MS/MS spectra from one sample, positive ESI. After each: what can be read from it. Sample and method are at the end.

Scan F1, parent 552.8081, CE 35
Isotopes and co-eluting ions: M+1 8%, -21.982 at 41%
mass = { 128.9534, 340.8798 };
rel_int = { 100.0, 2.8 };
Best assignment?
Likely inorganic or metal-containing ion. Observed at 1623 s.

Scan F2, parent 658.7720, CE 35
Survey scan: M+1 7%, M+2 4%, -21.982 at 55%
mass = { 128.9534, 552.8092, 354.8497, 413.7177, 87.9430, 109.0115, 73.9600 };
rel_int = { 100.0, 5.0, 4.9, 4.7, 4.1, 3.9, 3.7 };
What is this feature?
Likely inorganic or metal-containing ion. Observed at 1627 s.

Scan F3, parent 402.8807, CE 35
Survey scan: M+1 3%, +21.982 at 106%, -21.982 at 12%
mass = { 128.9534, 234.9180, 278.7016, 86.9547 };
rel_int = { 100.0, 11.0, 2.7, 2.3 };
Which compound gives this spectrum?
Likely inorganic or metal-containing ion. Observed at 1620 s.

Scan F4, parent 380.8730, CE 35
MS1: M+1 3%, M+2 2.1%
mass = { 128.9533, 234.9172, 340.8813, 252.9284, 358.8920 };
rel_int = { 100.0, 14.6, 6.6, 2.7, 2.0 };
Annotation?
Likely inorganic or metal-containing ion. Observed at 1620 s.

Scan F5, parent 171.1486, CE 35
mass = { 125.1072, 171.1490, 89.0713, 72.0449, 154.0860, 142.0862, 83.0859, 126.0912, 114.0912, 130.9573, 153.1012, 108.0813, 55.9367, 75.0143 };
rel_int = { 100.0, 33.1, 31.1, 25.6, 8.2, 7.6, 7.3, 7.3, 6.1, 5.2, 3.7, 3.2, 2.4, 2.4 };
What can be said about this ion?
C9H19N2O+; most likely C9H18N2O as [M+H]+. No structure assigned. The spectrum may be mixed. Observed at 1616 s.
Annotated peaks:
- 72.0449 C3H6NO+ (C6H13N lost)
- 83.0859 C6H11+ (C3H8N2O lost)
- 89.0713 C3H9N2O+ (C6H10 lost)
- 114.0912 C6H12NO+ (C3H7N lost)
- 125.1072 C7H13N2+ (C2H6O lost)
- 126.0912 C7H12NO+ (C2H7N lost)
- 171.1490 C9H19N2O+ (precursor)

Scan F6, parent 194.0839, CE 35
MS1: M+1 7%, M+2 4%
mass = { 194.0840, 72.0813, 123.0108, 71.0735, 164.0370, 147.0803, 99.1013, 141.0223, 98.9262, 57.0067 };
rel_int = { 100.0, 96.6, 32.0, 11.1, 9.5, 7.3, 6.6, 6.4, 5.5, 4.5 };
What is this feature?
Tentative composition C7H16NO3S+. Observed at 1623 s.
Annotated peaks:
- 72.0813 C4H10N+
- 123.0108 C3H7O3S+ (C4H9N lost)
- 164.0370 C5H10NO3S+ (C2H6 lost)
- 194.0840 C7H16NO3S+ (precursor)

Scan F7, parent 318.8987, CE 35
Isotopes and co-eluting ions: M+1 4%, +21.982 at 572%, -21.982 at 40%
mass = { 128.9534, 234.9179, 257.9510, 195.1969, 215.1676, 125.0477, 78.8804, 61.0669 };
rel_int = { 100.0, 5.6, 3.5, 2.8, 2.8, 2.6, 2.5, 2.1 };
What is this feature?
Likely inorganic or metal-containing ion. Observed at 1630 s.

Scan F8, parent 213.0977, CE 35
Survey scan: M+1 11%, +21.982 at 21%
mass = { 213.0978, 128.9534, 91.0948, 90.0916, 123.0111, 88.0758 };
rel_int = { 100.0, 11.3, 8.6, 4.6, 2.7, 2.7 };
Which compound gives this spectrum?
Composition C7H18NO4S+; not identified further. What was isolated is the M+1 isotope of that ion. Observed at 1626 s.

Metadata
Organism or sample type: Mus musculus
MS platform: Thermo Q Exactive Orbitrap
Genotype: wild type
Method: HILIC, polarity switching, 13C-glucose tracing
Material: placenta
Sample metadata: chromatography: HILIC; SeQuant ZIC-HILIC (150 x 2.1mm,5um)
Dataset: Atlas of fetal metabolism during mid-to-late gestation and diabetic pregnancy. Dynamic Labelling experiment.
